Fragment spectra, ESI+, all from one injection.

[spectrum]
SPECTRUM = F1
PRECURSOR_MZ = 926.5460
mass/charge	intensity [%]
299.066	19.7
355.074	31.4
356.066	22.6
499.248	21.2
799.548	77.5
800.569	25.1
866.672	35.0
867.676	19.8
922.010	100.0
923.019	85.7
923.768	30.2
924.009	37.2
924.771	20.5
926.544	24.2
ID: Best ion formula, uncertain: C55H74N4NaO7+. What was isolated is the M+1 isotope of that ion. Retention 696 s.

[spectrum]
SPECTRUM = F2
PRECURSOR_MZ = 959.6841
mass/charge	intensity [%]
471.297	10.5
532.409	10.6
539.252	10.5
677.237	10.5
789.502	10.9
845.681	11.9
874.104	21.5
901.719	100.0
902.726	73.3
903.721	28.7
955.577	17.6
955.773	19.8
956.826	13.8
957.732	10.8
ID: Best ion formula, uncertain: C48H100N2O14P+. Another ion of the same compound would help confirm this. Some main peaks are unassigned, so the spectrum may be mixed. Retention 719 s.

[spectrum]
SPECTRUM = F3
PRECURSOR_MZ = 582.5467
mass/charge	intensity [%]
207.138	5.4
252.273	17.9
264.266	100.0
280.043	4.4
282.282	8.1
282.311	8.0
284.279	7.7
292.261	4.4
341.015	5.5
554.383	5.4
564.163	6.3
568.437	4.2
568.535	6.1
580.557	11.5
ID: Best ion formula, uncertain: C36H72NO4+. Retention 669 s.

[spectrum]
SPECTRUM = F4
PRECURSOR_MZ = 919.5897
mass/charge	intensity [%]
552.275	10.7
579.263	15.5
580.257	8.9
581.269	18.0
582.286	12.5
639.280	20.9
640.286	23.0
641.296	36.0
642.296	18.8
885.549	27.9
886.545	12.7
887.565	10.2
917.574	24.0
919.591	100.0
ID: Precursor loses CH4O to 887.565. Retention 688 s.

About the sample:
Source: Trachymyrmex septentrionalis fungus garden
MS platform: maXis
Extract: dichloromethane/methanol
Method: C18 reversed phase, ESI, maXis Q-TOF
Material: fungus garden
Data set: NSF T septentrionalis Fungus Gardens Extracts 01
